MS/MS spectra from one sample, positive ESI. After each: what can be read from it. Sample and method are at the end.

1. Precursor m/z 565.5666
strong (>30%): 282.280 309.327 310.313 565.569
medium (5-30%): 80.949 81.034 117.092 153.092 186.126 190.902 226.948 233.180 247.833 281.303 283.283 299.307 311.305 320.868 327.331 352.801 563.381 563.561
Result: Tentative composition C36H73N2O2+. Retention time: 8.7 min.

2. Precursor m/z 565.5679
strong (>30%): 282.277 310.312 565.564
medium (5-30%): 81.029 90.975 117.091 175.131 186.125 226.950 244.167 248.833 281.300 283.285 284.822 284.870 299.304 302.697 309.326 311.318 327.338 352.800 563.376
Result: Tentative composition C36H73N2O2+. Retention time: 8.7 min.

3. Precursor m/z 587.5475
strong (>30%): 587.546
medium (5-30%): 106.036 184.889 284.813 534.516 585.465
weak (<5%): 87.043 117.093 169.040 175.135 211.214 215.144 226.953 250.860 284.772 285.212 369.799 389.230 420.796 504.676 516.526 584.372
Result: Tentative composition C36H72N2NaO2+. Another ion of the same compound would help confirm this. Retention time: 8.7 min.

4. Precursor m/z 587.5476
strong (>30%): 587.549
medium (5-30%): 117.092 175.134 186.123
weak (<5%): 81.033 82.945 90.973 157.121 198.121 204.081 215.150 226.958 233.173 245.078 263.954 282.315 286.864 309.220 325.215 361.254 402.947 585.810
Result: Tentative composition C36H72N2NaO2+. Another ion of the same compound would help confirm this. Retention time: 8.8 min.

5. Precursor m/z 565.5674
strong (>30%): 282.279 [C18H36NO+] 310.309 [C20H40NO+] 311.314 565.571 [C36H73N2O2+ (precursor)]
medium (5-30%): 80.948 90.975 117.093 146.111 186.894 273.166 281.292 283.283 290.945 299.310 309.329 [C20H41N2+] 311.281 312.316 327.339 [C20H43N2O+] 327.823 496.759 498.340 562.315
Result: Tentatively N-[2-(hexadecanoylamino)ethyl]octadecanamide, CCCCCCCCCCCCCCCCCC(=O)NCCNC(=O)CCCCCCCCCCCCCCC or a related isomer (C36H72N2O2, [M+H]+). A better scan would help confirm this. (p = 0.69). Retention time: 8.8 min.
Chance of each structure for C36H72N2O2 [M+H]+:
- N-[2-(hexadecanoylamino)ethyl]octadecanamide, CCCCCCCCCCCCCCCCCC(=O)NCCNC(=O)CCCCCCCCCCCCCCC 0.69
- other 0.31

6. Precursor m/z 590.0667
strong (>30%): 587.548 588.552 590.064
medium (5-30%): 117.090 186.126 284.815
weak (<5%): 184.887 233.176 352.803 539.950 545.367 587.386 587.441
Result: Likely inorganic or metal-containing ion. A better scan would help confirm this. (p = 0.78). Retention time: 8.8 min.

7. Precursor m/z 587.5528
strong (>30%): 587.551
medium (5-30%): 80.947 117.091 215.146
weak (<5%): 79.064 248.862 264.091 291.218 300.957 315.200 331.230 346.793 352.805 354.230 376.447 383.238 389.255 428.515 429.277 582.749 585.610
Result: Tentative composition C36H72N2NaO2+. Another ion of the same compound would help confirm this. Retention time: 8.8 min.

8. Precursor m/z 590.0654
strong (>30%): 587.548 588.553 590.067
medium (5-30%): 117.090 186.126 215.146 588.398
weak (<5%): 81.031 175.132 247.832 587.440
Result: Likely inorganic or metal-containing ion. (p = 0.80). Retention time: 8.8 min.

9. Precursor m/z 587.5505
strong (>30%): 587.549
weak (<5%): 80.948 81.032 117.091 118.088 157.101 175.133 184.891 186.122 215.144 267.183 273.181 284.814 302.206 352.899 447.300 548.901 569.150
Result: Composition C36H72N2NaO2+; not identified further. Another ion of the same compound would help confirm this. Retention time: 8.9 min.

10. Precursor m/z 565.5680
strong (>30%): 282.280 [C18H36NO+] 310.312 [C20H40NO+] 565.566 [C36H73N2O2+ (precursor)]
medium (5-30%): 226.953 281.296 [C18H37N2+] 283.281 299.305 [C18H39N2O+] 309.327 [C20H41N2+] 311.317 327.339 [C20H43N2O+]
weak (<5%): 284.292
Result: Likely N-[2-(hexadecanoylamino)ethyl]octadecanamide, CCCCCCCCCCCCCCCCCC(=O)NCCNC(=O)CCCCCCCCCCCCCCC or a close isomer (C36H72N2O2, [M+H]+). Class: Fatty Acyls. (p = 0.73). Retention time: 8.9 min.
Chance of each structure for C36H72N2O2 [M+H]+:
- N-[2-(hexadecanoylamino)ethyl]octadecanamide, CCCCCCCCCCCCCCCCCC(=O)NCCNC(=O)CCCCCCCCCCCCCCC 0.73
- other 0.27

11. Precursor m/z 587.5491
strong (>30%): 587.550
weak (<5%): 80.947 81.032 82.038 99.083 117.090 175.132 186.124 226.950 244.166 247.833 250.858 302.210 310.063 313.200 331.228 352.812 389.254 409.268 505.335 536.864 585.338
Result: Tentative composition C36H72N2NaO2+. Another ion of the same compound would help confirm this. Retention time: 8.9 min.

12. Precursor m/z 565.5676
strong (>30%): 282.280 [C18H36NO+] 310.311 [C20H40NO+] 565.567 [C36H73N2O2+ (precursor)]
medium (5-30%): 281.296 [C18H37N2+] 283.284 299.306 [C18H39N2O+] 309.326 [C20H41N2+] 311.314 327.336 [C20H43N2O+]
Result: Likely N-[2-(hexadecanoylamino)ethyl]octadecanamide, CCCCCCCCCCCCCCCCCC(=O)NCCNC(=O)CCCCCCCCCCCCCCC or a close isomer (C36H72N2O2, [M+H]+). Class: Fatty Acyls. (p = 0.73). Retention time: 8.9 min.
Chance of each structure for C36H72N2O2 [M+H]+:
- N-[2-(hexadecanoylamino)ethyl]octadecanamide, CCCCCCCCCCCCCCCCCC(=O)NCCNC(=O)CCCCCCCCCCCCCCC 0.73
- other 0.27

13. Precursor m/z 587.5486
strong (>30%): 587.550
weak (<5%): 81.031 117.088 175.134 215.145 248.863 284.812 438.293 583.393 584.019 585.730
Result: Tentative composition C36H72N2NaO2+. Another ion of the same compound would help confirm this. Retention time: 8.9 min.

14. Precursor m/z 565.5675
strong (>30%): 282.280 [C18H36NO+] 310.311 [C20H40NO+] 565.568 [C36H73N2O2+ (precursor)]
medium (5-30%): 281.294 [C18H37N2+] 283.283 299.306 [C18H39N2O+] 309.326 [C20H41N2+] 311.312 327.337 [C20H43N2O+]
weak (<5%): 300.305
Result: Likely N-[2-(hexadecanoylamino)ethyl]octadecanamide, CCCCCCCCCCCCCCCCCC(=O)NCCNC(=O)CCCCCCCCCCCCCCC or a close isomer (C36H72N2O2, [M+H]+). Class: Fatty Acyls. (p = 0.73). Retention time: 8.9 min.
Chance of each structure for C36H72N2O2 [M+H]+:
- N-[2-(hexadecanoylamino)ethyl]octadecanamide, CCCCCCCCCCCCCCCCCC(=O)NCCNC(=O)CCCCCCCCCCCCCCC 0.73
- other 0.27

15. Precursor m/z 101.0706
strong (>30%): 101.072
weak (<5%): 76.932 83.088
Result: Tentative composition C4H9N2O+. A better scan would help confirm this. Retention time: 8.9 min.

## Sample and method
MS platform: impact
Method: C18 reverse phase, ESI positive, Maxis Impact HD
Run type: standard
Title: Malawi Legume Study
Keywords: Stool, metabolomics
MassIVE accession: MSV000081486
